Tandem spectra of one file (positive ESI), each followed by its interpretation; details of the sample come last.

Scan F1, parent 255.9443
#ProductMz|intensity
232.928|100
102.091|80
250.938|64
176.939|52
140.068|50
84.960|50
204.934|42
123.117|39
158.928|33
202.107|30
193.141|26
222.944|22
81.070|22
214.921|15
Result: Likely inorganic or metal-containing ion. This scan alone may not settle the call. (p = 0.78). Observed at 2.4 min.

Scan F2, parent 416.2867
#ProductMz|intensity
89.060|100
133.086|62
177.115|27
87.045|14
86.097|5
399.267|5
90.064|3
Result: Best ion formula, uncertain: C18H42NO9+. Class: Organooxygen compounds. (p = 0.84). Observed at 2.4 min.
Assigned peaks: 87.045: C4H7O2+; 89.060: C4H9O2+; 133.086: C6H13O3+; 177.115: C11H15NO+•

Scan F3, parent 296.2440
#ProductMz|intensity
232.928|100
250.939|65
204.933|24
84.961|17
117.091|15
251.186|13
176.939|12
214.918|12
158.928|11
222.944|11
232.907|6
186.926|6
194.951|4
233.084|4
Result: Likely inorganic or metal-containing ion. This scan alone may not settle the call. (p = 0.75). Observed at 2.4 min.

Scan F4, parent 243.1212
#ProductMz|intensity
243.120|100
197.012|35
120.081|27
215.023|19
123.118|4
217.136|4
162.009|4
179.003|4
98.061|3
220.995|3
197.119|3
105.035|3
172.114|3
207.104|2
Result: By mass alone: 120.081 C8H10N+, 98.061 C5H8NO+. Often a marker: 120.081 (phenylalanine immonium); isomers are possible. Observed at 2.4 min.

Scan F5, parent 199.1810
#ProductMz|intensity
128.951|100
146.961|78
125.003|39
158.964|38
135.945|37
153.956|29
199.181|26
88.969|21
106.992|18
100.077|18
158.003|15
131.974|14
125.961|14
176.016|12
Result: Best ion formula, uncertain: C11H23N2O+. This spectrum alone may not be enough to confirm it. Some main peaks are unassigned, so the spectrum may be mixed. Observed at 2.4 min.

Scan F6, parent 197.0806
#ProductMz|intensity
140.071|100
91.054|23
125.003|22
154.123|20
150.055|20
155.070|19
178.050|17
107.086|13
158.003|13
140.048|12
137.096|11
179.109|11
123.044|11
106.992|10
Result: C10H13O4+; most likely C10H12O4 as [M+H]+. No structure assigned. Some main peaks are unassigned, so the spectrum may be mixed. Observed at 2.5 min.

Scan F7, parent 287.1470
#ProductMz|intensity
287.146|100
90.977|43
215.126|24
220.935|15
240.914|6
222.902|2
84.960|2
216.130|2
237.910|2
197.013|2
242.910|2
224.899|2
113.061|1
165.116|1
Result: Best ion formula, uncertain: C12H24NaO6+. Observed at 2.5 min.

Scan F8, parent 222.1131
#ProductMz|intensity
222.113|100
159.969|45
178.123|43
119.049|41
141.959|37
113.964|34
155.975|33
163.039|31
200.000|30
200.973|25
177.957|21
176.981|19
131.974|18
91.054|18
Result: Best ion formula, uncertain: C12H16NO3+. Some main peaks are unassigned, so the spectrum may be mixed. Observed at 2.5 min.

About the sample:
Source: Zea mays
Mass spectrometer: Q-Exactive
Study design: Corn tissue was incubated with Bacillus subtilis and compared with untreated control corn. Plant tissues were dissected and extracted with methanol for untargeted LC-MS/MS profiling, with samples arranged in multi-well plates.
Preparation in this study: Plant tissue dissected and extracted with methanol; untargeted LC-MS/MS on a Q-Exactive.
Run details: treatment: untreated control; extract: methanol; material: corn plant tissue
Title: Corn-Bacillus Interaction V
